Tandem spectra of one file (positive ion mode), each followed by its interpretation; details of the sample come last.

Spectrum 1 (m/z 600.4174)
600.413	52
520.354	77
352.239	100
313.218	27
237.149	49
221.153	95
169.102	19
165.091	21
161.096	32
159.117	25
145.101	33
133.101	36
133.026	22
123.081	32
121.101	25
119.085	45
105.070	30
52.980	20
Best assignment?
Low-mass fragments fit 169.102 C13H13+, 161.096 C11H13O+, 145.101 C11H13+, 133.101 C10H13+, 123.081 C8H11O+, 121.101 C9H13+, 105.070 C8H9+.

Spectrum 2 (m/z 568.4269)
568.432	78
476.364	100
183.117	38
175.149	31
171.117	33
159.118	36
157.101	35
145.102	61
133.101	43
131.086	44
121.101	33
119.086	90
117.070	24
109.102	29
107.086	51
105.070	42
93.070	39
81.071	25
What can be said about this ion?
Formula candidates: C38H54N3O+ 0.17. Low-mass fragments fit 171.117 C13H15+, 159.118 C12H15+, 157.101 C12H13+, 145.102 C11H13+, 133.101 C10H13+, 131.086 C10H11+, 121.101 C9H13+, 119.086 C9H11+, 117.070 C9H9+, 109.102 C8H13+, 107.086 C8H11+, 105.070 C8H9+, 93.070 C7H9+, 81.071 C6H9+.

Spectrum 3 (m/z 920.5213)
561.379	100	C33H53O7+
335.258	57
301.164	45
267.158	8
211.133	8	C12H19O3+
147.117	9	C11H15+
135.117	8	C10H15+
133.101	8	C10H13+
125.096	8	C8H13O+
119.086	10	C9H11+
109.102	9	C8H13+
107.086	10	C8H11+
95.086	10	C7H11+
93.070	10	C7H9+
91.055	9	C7H7+
81.071	19	C6H9+
79.055	15	C6H7+
67.055	18	C5H7+
What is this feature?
Ion formula probably C45H78NO18+.

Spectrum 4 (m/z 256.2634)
256.263	100	C16H34NO+ precursor
204.822	1
130.122	1
116.107	2	C6H14NO+
102.092	6	C5H12NO+
97.102	1	C7H13+
88.076	9	C4H10NO+
74.061	3	C3H8NO+
71.086	2	C5H11+
69.071	1	C5H9+
57.071	5	C4H9+
What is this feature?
[M+H]+ of C16H33NO; probably Palmitamide, CCCCCCCCCCCCCCCC(N)=O or a near isomer. Class: Fatty Acyls.
Ranked candidates for C16H33NO [M+H]+: Palmitamide, CCCCCCCCCCCCCCCC(N)=O, p=87% | something else, p=13%

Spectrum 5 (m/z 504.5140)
504.514	100	C34H66NO+ precursor
266.284	66	C18H36N+
256.263	8	C16H34NO+
137.133	2
123.117	5	C9H15+
111.117	3
109.102	12	C8H13+
97.102	11	C7H13+
95.086	21	C7H11+
85.102	4	C6H13+
83.086	12	C6H11+
81.071	17	C6H9+
71.086	6	C5H11+
69.071	15	C5H9+
67.055	11	C5H7+
57.071	10	C4H9+
56.057	5
55.055	11	C4H7+
Identity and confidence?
[M+H]+ of C34H65NO; a weak lead is N-[(9Z,12Z)-octadeca-9,12-dienyl]hexadecanamide, CCCCCC=CCC=CCCCCCCCCNC(=O)CCCCCCCCCCCCCCC or something close to it.
Ranked candidates: N-[(9Z,12Z)-octadeca-9,12-dienyl]hexadecanamide, CCCCCC=CCC=CCCCCCCCCNC(=O)CCCCCCCCCCCCCCC as [M+H]+, p=54% | N-[(Z)-18-hydroxyoctadec-9-enyl]hexadecanamide, CCCCCCCCCCCCCCCC(=O)NCCCCCCCCC=CCCCCCCCCO as [M+H-H2O]+, p=5% | N-[(E,2S,3R)-3-hydroxyoctadec-4-en-2-yl]hexadecanamide, CCCCCCCCCCCCCC=CC(O)C(C)NC(=O)CCCCCCCCCCCCCCC as [M+H-H2O]+, p=4% | something else, p=37%

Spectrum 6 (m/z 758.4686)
561.379	86	C33H53O7+
335.258	100
301.164	86
184.074	16	C9H12O4+•
131.086	12	C10H11+
129.055	12	C6H9O3+
121.101	19	C9H13+
119.085	18	C9H11+
109.101	18	C8H13+
107.086	15	C8H11+
105.070	14	C8H9+
95.086	20	C7H11+
93.070	34	C7H9+
91.055	17	C7H7+
81.070	33	C6H9+
79.055	25	C6H7+
67.055	34	C5H7+
55.055	14	C4H7+
Which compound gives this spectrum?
Likely formula C39H64O13 ([M+NH4]+, ion C39H68NO13+).

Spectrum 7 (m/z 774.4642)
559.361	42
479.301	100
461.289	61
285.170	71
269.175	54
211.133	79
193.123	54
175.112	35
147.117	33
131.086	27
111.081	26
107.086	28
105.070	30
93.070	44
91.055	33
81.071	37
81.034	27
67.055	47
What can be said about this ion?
Low-mass fragments fit 147.117 C11H15+, 131.086 C10H11+, 111.081 C7H11O+, 107.086 C8H11+, 105.070 C8H9+, 93.070 C7H9+, 91.055 C7H7+, 81.034 C5H5O+. Often a marker: 91.055 (benzyl or tropylium); isomers are possible.

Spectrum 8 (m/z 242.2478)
242.248	100	C15H32NO+ precursor
130.123	1	C7H16NO+
116.107	1	C6H14NO+
102.092	4	C5H12NO+
88.076	9	C4H10NO+
74.061	2	C3H8NO+
71.086	2	C5H11+
69.071	1	C5H9+
57.071	5	C4H9+
What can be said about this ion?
[M+H]+ of C15H31NO; a weak lead is Pentadecanamide, CCCCCCCCCCCCCCC(N)=O or something close to it.
Ranked candidates for C15H31NO [M+H]+: Pentadecanamide, CCCCCCCCCCCCCCC(N)=O, p=29% | something else, p=71%

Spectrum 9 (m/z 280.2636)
280.263	65	C18H34NO+ precursor
263.238	91	C18H31O+
245.226	74	C18H29+
147.116	26	C11H15+
133.101	34	C10H13+
123.117	42	C9H15+
121.101	28	C9H13+
109.101	69	C8H13+
97.102	26	C7H13+
95.086	85	C7H11+
93.070	35	C7H9+
83.086	52	C6H11+
81.071	100	C6H9+
71.086	17	C5H11+
69.071	50	C5H9+
67.055	52	C5H7+
57.071	22	C4H9+
55.055	37	C4H7+
What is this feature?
Tentatively the lipid FA 18:2 amide (C18H33NO, [M+H]+).
